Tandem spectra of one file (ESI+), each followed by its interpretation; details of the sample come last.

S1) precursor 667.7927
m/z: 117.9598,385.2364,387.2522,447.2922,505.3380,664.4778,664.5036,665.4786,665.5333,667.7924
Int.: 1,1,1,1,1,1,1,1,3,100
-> Reads as inorganic or metal-containing ion. A better scan would help confirm this. Elutes at 672 s.

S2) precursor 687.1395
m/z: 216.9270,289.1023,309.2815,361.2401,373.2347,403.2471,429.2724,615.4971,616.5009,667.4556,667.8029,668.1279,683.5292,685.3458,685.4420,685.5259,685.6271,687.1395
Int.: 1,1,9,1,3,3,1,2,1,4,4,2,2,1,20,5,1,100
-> Reads as inorganic or metal-containing ion. A better scan would help confirm this. Elutes at 686 s.

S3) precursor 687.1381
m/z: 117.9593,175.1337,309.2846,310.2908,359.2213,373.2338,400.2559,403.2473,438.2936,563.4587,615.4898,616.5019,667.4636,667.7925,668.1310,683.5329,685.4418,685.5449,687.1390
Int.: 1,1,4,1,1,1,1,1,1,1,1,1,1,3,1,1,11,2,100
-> Reads as inorganic or metal-containing ion. A better scan would help confirm this. Elutes at 688 s.

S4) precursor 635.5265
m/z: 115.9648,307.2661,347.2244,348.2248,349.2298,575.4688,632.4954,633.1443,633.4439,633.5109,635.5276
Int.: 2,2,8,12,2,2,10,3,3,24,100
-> Ion formula probably C39H71O6+. A better scan would help confirm this. Elutes at 675 s.

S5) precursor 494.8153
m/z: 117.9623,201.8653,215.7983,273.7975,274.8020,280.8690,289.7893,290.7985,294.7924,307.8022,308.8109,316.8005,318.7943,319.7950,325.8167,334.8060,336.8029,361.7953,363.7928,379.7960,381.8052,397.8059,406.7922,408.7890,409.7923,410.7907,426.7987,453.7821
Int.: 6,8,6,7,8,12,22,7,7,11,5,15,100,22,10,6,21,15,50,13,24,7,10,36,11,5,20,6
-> Reads as inorganic or metal-containing ion. Elutes at 634 s.

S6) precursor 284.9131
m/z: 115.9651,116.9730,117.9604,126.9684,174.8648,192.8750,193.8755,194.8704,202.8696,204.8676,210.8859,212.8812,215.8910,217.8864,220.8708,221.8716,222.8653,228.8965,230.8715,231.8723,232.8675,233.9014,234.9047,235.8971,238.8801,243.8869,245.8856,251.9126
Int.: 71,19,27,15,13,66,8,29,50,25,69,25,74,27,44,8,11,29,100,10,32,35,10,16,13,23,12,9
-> Reads as inorganic or metal-containing ion. Elutes at 634 s.

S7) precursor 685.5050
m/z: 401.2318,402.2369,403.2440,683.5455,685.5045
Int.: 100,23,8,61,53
annotation: C22H34NaO5+,-,-,-,C40H70NaO7+ precursor
-> Ion formula probably C40H70NaO7+. Elutes at 639 s.

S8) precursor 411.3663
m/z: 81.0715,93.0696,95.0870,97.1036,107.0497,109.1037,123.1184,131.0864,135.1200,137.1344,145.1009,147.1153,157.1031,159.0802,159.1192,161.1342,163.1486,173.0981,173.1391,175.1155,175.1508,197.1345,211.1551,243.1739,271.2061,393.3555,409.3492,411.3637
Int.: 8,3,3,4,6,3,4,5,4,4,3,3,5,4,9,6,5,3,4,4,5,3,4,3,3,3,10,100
annotation: C6H9+,C7H9+,C7H11+,C7H13+,C7H7O+,C8H13+,C9H15+,C10H11+,-,C10H17+,C11H13+,-,C12H13+,C11H11O+,C12H15+,C12H17+,C12H19+,C12H13O+,-,-,C13H19+,C15H17+,-,C17H23O+,C19H27O+,C29H45+,-,C29H47O+ precursor
-> Ion formula probably C29H47O+. Elutes at 612 s.
Candidates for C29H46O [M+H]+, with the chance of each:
  C=C(C(C)C)C1CC1C(C)C1CCC2C3CC=C4CC(O)CCC4(C)C3CCC12C: 10%
  CC(=CCC(C)C1CC1C)C1CCC2C3CC=C4CC(O)CCC4(C)C3CCC12C: 9%
  C=C(CCC(C)C1CC1C)C1CCC2C3CC=C4CC(O)CCC4(C)C3CCC12C: 8%
  C=CC(CCC(C)C1CCC2C3CC=C4CC(O)CCC4(C)C3CCC12C)=C(C)C: 4%
  not listed: 69%

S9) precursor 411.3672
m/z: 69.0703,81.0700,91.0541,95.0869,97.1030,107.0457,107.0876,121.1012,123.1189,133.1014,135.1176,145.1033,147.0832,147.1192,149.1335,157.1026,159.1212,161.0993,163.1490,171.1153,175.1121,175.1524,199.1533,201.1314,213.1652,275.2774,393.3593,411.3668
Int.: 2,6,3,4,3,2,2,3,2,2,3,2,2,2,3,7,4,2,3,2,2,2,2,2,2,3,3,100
annotation: C5H9+,C6H9+,C7H7+,C7H11+,C7H13+,-,C8H11+,C9H13+,C9H15+,C10H13+,C10H15+,C11H13+,C10H11O+,C11H15+,C11H17+,C12H13+,-,-,C12H19+,-,C12H15O+,-,-,-,C16H21+,C20H35+,-,C29H47O+ precursor
-> Ion formula probably C29H47O+. Elutes at 589 s.

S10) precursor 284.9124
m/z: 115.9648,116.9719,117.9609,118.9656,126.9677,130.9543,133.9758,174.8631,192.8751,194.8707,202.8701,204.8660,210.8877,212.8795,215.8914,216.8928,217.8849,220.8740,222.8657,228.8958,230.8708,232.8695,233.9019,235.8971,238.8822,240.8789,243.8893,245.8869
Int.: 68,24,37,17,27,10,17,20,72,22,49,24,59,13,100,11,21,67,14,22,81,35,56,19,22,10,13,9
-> Reads as inorganic or metal-containing ion. Elutes at 663 s.

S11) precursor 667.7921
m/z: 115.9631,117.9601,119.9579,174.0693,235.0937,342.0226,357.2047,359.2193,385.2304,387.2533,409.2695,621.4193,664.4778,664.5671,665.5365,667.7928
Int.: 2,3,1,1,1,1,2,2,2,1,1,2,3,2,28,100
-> Reads as inorganic or metal-containing ion. A better scan would help confirm this. Elutes at 668 s.

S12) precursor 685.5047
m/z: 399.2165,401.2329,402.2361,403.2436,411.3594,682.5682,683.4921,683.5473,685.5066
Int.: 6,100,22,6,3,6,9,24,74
annotation: C22H32NaO5+,C22H34NaO5+,-,-,-,-,-,-,C40H70NaO7+ precursor
-> Ion formula probably C40H70NaO7+. Elutes at 631 s.

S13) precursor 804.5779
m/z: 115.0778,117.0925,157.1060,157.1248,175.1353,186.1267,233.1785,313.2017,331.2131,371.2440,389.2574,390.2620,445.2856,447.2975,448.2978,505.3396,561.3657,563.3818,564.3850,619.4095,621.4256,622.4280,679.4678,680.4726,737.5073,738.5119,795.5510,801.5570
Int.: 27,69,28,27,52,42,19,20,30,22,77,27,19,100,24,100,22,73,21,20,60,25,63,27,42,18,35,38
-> By mass alone: 157.1248 C9H17O2+, 115.0778 C6H11O2+. Elutes at 585 s.

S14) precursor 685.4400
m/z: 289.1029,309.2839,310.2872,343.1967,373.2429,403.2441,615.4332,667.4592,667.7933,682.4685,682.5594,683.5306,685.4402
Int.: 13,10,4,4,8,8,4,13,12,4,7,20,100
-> Ion formula probably C42H63NaO4P+. Another ion of the same compound would help confirm this. Elutes at 684 s.

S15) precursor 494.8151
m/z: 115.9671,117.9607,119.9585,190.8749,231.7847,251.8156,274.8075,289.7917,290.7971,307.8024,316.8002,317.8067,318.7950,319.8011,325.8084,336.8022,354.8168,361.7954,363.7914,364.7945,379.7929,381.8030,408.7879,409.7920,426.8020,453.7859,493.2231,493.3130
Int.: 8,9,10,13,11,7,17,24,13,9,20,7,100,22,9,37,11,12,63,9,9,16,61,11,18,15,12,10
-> Reads as inorganic or metal-containing ion. Elutes at 666 s.

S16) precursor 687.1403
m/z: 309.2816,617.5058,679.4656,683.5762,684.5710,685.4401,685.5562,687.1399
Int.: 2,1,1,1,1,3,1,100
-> Reads as inorganic or metal-containing ion. A better scan would help confirm this. Elutes at 691 s.

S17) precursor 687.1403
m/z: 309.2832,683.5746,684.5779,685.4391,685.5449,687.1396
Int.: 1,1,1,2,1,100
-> Reads as inorganic or metal-containing ion. A better scan would help confirm this. Elutes at 692 s.

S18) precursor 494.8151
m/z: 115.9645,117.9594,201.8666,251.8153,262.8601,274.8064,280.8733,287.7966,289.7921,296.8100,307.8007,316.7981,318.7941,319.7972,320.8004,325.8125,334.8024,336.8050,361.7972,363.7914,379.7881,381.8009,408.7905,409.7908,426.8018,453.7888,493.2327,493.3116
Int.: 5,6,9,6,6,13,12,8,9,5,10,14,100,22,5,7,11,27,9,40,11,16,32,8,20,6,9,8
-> Reads as inorganic or metal-containing ion. Elutes at 668 s.

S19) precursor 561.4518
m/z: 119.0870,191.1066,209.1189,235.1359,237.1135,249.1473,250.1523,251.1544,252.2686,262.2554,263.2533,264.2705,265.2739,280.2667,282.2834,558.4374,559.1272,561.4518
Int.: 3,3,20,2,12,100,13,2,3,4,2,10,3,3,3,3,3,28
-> Tentative formulas, best first: C30H61N2O7+ (score 0.21, explains 83%). Elutes at 660 s.

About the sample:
Species: Homo sapiens
Mass spectrometer: maXis
Method: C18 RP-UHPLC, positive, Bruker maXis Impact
Clinical group: pregnant
Treatment: before probiotic supplement
Material: rectal swab
Study: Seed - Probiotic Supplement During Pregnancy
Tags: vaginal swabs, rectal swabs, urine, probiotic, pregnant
